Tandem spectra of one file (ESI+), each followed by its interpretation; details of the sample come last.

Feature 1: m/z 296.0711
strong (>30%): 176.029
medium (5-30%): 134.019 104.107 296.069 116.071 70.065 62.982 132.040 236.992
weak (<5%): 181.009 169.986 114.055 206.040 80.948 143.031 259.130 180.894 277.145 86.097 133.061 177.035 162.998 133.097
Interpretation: Neutral losses: C6H10O5 to 134.019. Fragments with one fitting formula: 116.071 C5H10NO2+, 70.065 C4H8N+. Ranked ion formulas (unconfirmed): C10H19NO5PS+ (score 0.10, explains 62%). RT = 0.3 min

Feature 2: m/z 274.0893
strong (>30%): 154.048 [C5H9NNaO3+] 143.032 [C4H8NaO4+]
medium (5-30%): 274.089 [C9H17NNaO7+ (precursor)] 141.066 162.050 170.943
weak (<5%): 230.100 [C8H17NNaO5+] 82.945 123.055 154.097 155.051 238.119 142.948 96.922 194.078 98.919 144.035
Interpretation: [M+Na]+ of C9H17NO7, probably CC(NC(C=O)C(O)C(O)C(O)CO)C(=O)O. RT = 0.3 min.
Chance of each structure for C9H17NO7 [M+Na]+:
CC(NC(C=O)C(O)C(O)C(O)CO)C(=O)O: 0.73
CC(NC1C(O)OC(CO)C(O)C1O)C(=O)O (in silico): 0.03
other: 0.24

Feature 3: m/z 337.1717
strong (>30%): 173.140 [C7H17N4O+] 70.065 [C4H8N+] 114.091 [C6H12NO+] 114.103 [C5H12N3+] 217.130 [C8H17N4O3+] 337.171 [C12H25N4O7+ (precursor)]
medium (5-30%): 112.087 [C5H10N3+] 159.077 [C6H11N2O3+] 114.055 [C5H8NO2+] 60.056 280.092 176.066 [C5H10N3O4+] 112.076 [C6H10NO+] 221.019 176.103 [C6H14N3O3+] 257.161 [C11H21N4O3+] 104.107 [C5H14NO+] 175.107 237.087 [C11H13N2O4+] 72.081 [C4H10N+] 113.071 [C5H9N2O+] 156.113 [C7H14N3O+] 128.071 [C6H10NO2+] 131.129 [C5H15N4+] 146.081 [C6H12NO3+] 253.118 285.107 254.113 [C11H16N3O4+] 216.124 [C10H18NO4+]
weak (<5%): 198.112 [C10H16NO3+] 162.050 [C4H8N3O4+] 84.081 [C5H10N+] 175.120 [C6H15N4O2+] 267.097 226.045 116.071
Interpretation: Tentative composition C12H25N4O7+. RT = 0.3 min

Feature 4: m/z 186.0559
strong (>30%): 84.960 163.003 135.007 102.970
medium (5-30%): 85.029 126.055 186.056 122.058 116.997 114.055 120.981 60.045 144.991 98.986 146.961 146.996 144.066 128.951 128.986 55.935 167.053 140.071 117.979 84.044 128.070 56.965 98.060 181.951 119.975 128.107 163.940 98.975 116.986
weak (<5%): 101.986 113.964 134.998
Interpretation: Likely calcium adduct ion: CaC7H14O3+. RT = 0.4 min

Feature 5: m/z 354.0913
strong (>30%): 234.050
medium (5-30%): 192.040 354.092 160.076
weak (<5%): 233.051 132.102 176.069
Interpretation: Ranked ion formulas (unconfirmed): C15H17FN3O4S+ (score 0.86, explains 91%); C18H16N3O3S+ (score 0.11, explains 91%). The first would be C15H16FN3O4S as [M+H]+. RT = 0.4 min

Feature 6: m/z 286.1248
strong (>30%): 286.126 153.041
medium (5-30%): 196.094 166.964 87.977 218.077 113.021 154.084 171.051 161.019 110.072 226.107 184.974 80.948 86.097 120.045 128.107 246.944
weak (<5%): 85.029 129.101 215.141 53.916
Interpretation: Fragments with one fitting formula: 128.107 C7H14NO+, 86.097 C5H12N+, 85.029 C4H5O2+. RT = 0.4 min

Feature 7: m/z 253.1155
strong (>30%): 253.116 [C10H18N2NaO4+ (precursor)] 137.046 165.100 [C7H14N2NaO+]
medium (5-30%): 166.084 [C7H13NNaO2+] 113.964 236.029 90.055 [C3H8NO2+] 211.105 [C8H16N2NaO3+]
weak (<5%): 132.065 [C5H10NO3+ (piece *CC(NC(C)=O)C(=O)O)] 86.060 [C4H8NO+ (piece *CCNC(C)=O)] 216.087 226.037 131.974 97.028 234.096 236.051 120.966 102.055
Interpretation: [M+Na]+ of C10H18N2O4, probably N,N'-Diacetyl-lysine, CC(=O)NCCCCC(NC(C)=O)C(=O)O. Class: Carboxylic acids and derivatives. RT = 0.5 min.
Chance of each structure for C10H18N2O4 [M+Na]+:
N,N'-Diacetyl-lysine, CC(=O)NCCCCC(NC(C)=O)C(=O)O: 0.76
other: 0.24

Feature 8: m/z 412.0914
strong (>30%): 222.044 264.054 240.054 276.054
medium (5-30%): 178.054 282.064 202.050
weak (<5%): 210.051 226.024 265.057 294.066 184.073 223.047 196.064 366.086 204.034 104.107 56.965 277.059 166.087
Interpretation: Ranked ion formulas (unconfirmed): C21H15N3NaO5+ (score 0.11, explains 95%); C17H19ClN3O7+ (score 0.11, explains 98%). RT = 0.5 min
